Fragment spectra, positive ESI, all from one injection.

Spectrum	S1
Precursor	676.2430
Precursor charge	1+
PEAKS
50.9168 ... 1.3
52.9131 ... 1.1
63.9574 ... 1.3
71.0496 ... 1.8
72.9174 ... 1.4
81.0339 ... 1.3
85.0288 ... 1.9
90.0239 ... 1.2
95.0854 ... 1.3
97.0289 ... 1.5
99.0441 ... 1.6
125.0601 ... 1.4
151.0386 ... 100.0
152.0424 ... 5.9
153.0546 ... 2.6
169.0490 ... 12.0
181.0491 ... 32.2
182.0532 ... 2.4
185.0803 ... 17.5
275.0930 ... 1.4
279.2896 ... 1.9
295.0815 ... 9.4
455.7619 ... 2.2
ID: Ion C29H42NO17+, likely [M+NH4]+ of C29H38O17; structure open. Likely class: Tannins. (p = 0.88). RT 449 s.
Peaks: 295.0815 C14H15O7+ | 185.0803 C9H13O4+ | 181.0491 C9H9O4+ | 169.0490 C8H9O4+ | 151.0386 C8H7O3+

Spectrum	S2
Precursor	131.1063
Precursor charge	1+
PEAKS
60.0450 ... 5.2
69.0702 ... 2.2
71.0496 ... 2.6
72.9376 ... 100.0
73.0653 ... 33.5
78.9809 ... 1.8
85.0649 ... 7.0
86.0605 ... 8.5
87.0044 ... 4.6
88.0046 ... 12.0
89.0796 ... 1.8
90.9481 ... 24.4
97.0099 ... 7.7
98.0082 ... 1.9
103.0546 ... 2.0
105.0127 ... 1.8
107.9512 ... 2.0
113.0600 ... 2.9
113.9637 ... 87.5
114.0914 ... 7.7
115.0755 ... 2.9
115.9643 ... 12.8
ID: Ion C7H15O2+, likely [M+H]+ of C7H14O2; structure open. Some main peaks are unassigned, so the spectrum may be mixed. RT 450 s.

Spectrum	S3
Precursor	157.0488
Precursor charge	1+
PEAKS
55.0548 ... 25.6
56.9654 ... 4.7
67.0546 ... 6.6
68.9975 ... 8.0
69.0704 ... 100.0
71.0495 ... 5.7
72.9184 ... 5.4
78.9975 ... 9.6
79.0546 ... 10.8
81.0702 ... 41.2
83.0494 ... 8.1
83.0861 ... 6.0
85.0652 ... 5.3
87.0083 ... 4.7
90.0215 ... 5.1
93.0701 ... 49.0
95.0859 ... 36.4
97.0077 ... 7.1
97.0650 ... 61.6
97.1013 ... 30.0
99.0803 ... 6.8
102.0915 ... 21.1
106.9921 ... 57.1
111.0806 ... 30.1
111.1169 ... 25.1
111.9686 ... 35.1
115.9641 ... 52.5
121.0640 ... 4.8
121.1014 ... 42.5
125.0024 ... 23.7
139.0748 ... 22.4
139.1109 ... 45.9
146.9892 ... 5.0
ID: The ion is C7H9O4+. A better scan would help confirm this. Some main peaks are unassigned, so the spectrum may be mixed. RT 451 s.

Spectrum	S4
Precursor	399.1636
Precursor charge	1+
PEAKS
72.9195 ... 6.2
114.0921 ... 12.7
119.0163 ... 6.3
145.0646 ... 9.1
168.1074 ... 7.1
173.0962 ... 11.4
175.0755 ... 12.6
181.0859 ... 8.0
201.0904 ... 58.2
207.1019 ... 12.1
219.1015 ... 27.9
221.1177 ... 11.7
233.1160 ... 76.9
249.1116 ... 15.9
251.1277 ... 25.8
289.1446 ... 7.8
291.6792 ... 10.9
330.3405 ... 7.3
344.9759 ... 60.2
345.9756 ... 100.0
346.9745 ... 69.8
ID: Losses from the precursor: C6H12O6 to 219.1015. Fragments with one fitting formula: 114.0921 C6H12NO+. Formula: undetermined. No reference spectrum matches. RT 454 s.

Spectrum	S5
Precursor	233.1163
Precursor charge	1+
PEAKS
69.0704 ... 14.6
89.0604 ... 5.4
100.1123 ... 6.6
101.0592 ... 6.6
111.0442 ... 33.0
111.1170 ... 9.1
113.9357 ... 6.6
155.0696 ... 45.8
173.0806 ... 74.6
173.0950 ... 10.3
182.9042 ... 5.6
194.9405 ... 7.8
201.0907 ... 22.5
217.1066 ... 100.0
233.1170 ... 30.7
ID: Best ion formula, uncertain: C14H17O3+. This ion alone may not settle the call. Some main peaks are unassigned, so the spectrum may be mixed. RT 454 s.

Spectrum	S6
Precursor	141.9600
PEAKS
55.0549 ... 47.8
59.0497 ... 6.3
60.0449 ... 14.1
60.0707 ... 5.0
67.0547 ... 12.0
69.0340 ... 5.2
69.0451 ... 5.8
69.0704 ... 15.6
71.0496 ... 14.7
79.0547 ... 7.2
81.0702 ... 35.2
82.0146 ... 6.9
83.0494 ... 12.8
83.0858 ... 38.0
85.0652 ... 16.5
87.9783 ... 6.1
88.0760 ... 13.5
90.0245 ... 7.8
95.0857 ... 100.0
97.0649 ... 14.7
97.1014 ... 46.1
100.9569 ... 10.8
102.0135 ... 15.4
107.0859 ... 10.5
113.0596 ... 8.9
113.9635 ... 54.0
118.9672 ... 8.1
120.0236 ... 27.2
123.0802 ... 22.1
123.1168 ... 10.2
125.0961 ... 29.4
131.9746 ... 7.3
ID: Formula: undetermined. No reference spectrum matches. RT 454 s.

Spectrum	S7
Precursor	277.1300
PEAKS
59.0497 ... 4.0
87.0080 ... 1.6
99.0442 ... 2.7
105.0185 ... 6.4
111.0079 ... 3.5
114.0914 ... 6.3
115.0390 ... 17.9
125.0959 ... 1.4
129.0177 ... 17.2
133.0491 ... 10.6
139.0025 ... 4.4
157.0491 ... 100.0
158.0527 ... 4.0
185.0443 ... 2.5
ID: Fragments with one fitting formula: 115.0390 C5H7O3+, 105.0185 C3H5O4+. Formula candidates: C13H17N4O3+ (score 0.08, explains 86%). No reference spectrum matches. RT 455 s.

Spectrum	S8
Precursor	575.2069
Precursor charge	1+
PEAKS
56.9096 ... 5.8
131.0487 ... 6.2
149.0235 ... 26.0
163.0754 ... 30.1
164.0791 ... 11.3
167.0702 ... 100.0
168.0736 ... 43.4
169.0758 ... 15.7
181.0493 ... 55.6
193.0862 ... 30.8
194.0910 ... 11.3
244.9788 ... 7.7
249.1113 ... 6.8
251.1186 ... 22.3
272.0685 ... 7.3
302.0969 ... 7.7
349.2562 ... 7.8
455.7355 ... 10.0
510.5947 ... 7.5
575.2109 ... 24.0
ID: Best ion formula, uncertain: C27H36NaO12+. A better scan would help confirm this. (p = 0.69). RT 455 s.
Peaks: 575.2109 C27H36NaO12+ precursor | 249.1113 C14H17O4+ | 244.9788 C4H5O12+ | 193.0862 C11H13O3+ | 181.0493 C9H9O4+ | 167.0702 C9H11O3+ | 163.0754 C10H11O2+ | 149.0235 C8H5O3+ | 131.0487 C9H7O+

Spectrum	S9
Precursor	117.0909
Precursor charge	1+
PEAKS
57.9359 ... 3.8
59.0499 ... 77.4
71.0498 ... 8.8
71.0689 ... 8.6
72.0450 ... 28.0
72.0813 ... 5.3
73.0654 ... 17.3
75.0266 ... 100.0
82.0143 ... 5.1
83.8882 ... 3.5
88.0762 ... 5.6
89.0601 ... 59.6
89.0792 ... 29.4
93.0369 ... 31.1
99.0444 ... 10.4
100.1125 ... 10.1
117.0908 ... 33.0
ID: The ion is C6H13O2+. Some main peaks are unassigned, so the spectrum may be mixed. RT 456 s.

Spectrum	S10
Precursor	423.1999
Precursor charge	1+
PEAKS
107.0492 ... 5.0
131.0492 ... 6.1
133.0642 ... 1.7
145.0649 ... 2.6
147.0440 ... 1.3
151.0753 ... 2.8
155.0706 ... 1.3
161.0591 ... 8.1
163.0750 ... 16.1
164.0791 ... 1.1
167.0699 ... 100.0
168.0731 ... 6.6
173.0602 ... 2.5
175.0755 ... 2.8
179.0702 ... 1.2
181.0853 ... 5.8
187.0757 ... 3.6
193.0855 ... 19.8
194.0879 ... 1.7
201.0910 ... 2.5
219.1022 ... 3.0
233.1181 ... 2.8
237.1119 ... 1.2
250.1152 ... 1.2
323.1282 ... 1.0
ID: Tentatively 5,5'-Dimethoxysecoisolariciresinol, COc1cc(CC(CO)C(CO)Cc2cc(OC)c(O)c(OC)c2)cc(OC)c1O (C22H30O8, [M+H]+). (p = 0.55). RT 456 s.
Peaks: 193.0855 C11H13O3+ | 181.0853 C10H13O3+ | 167.0699 C9H11O3+ | 163.0750 C10H11O2+ | 161.0591 C10H9O2+ | 131.0492 C9H7O+ | 107.0492 C7H7O+
Possible structures for C22H30O8 [M+H]+ (probability): 5,5'-Dimethoxysecoisolariciresinol, COc1cc(CC(CO)C(CO)Cc2cc(OC)c(O)c(OC)c2)cc(OC)c1O 0.55 | COc1cc(CC(O)C(O)CC(O)CCc2cc(OC)c(O)c(OC)c2)ccc1O 0.04 | none of these 0.41

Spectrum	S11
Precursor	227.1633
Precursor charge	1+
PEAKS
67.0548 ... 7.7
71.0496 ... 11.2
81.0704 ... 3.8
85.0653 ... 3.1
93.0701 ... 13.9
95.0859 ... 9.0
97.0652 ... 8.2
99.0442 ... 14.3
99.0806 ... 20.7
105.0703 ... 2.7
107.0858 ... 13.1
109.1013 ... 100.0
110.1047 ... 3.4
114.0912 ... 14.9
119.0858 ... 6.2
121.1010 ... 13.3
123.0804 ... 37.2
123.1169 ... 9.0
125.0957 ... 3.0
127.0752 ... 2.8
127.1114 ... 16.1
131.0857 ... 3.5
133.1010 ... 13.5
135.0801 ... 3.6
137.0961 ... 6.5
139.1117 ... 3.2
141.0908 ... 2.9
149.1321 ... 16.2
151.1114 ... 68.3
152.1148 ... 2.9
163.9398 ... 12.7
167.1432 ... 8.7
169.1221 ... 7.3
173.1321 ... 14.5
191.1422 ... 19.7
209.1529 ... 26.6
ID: Ion C13H23O3+, likely [M+H]+ of C13H22O3; structure open. (p = 0.90). RT 456 s.
Peaks: 209.1529 C13H21O2+ loss of H2O | 191.1422 C13H19O+ loss of 2 H2O | 173.1321 C13H17+ loss of 3 H2O | 169.1221 C10H17O2+ loss of C3H6O | 167.1432 C11H19O+ loss of C2H4O2 | 151.1114 C10H15O+ loss of C3H8O2 | 149.1321 C11H17+ loss of C2H6O3 | 137.0961 C9H13O+ loss of C4H10O2 | 133.1010 C10H13+ loss of C3H10O3 | 127.1114 C8H15O+ | 123.1169 C9H15+ | 123.0804 C8H11O+ | 121.1010 C9H13+ | 119.0858 C9H11+ | 109.1013 C8H13+ | 107.0858 C8H11+ | 99.0806 C6H11O+ | 99.0442 C5H7O2+ | 97.0652 C6H9O+ | 95.0859 C7H11+ | 93.0701 C7H9+ | 71.0496 C4H7O+ | 67.0548 C5H7+
Possible structures for C13H22O3 [M+H]+ (probability): 6,6-dimethyl-2,5,10-undecanetrione, CC(=O)CCCC(C)(C)C(=O)CCC(C)=O 0.19 | none of these 0.81

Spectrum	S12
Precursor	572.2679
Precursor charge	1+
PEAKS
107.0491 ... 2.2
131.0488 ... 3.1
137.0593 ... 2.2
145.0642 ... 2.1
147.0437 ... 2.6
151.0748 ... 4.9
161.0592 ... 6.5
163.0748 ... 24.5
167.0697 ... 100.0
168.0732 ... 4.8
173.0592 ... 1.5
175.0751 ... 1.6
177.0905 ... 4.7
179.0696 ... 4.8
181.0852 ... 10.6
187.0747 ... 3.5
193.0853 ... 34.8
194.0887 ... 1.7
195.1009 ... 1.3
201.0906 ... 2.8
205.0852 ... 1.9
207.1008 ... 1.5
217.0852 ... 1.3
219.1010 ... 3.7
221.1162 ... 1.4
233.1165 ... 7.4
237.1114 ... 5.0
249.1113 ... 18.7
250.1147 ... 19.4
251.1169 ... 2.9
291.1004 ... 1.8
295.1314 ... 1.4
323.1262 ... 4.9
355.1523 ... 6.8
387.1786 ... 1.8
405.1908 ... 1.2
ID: Tentatively Ssioriside, COc1cc(CC(CO)C(COC2OCC(O)C(O)C2O)Cc2cc(OC)c(O)c(OC)c2)cc(OC)c1O or a related isomer (C27H38O12, [M+NH4]+). Likely class: Lignan glycosides. (p = 0.68). RT 457 s.
Peaks: 249.1113 C14H17O4+ | 237.1114 C13H17O4+ | 233.1165 C14H17O3+ | 193.0853 C11H13O3+ | 181.0852 C10H13O3+ | 179.0696 C10H11O3+ | 177.0905 C11H13O2+ | 167.0697 C9H11O3+ | 163.0748 C10H11O2+ | 161.0592 C10H9O2+ | 151.0748 C9H11O2+
Possible structures for C27H38O12 [M+NH4]+ (probability): Ssioriside, COc1cc(CC(CO)C(COC2OCC(O)C(O)C2O)Cc2cc(OC)c(O)c(OC)c2)cc(OC)c1O 0.68 | none of these 0.32

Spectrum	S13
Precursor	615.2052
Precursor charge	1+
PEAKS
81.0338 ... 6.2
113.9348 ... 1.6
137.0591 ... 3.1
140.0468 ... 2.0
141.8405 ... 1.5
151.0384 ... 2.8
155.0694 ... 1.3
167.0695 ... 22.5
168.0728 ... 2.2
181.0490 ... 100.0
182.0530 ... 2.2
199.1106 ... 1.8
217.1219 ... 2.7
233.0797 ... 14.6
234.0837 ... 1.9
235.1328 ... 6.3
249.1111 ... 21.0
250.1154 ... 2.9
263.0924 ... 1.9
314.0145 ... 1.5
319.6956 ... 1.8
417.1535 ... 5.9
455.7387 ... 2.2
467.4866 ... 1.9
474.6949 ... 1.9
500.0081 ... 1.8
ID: Ion C31H35O13+, likely [M+H]+ of C31H34O13; structure open. Likely class: Tannins. (p = 0.79). RT 457 s.
Peaks: 417.1535 C22H25O8+ | 249.1111 C14H17O4+ | 235.1328 C14H19O3+ | 233.0797 C13H13O4+ | 181.0490 C9H9O4+ | 167.0695 C9H11O3+ | 81.0338 C5H5O+

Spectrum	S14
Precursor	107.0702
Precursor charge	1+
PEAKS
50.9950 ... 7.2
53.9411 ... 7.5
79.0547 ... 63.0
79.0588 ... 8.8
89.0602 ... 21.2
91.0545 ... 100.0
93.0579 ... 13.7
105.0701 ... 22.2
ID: The ion is C4H11O3+. Some main peaks are unassigned, so the spectrum may be mixed. RT 458 s.

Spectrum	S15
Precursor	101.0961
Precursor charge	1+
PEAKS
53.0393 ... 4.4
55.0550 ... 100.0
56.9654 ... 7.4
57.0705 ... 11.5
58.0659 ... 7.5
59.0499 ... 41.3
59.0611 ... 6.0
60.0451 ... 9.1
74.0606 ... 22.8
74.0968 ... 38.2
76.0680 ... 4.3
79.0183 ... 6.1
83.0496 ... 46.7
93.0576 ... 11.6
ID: Ion C6H13O+, likely [M+H]+ of C6H12O; structure open. (p = 0.73). RT 458 s.
Peaks: 59.0499 C3H7O+ loss of C3H6 | 57.0705 C4H9+ loss of C2H4O | 55.0550 C4H7+ loss of C2H6O | 53.0393 C4H5+ loss of C2H8O
Possible structures for C6H12O [M+H]+ (probability): Methyl isobutyl ketone, CC(=O)CC(C)C 0.46 | none of these 0.54

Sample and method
Organisms in the study include: Bacteria, Fungi
Mass spectrometer: Q Exactive Plus
Run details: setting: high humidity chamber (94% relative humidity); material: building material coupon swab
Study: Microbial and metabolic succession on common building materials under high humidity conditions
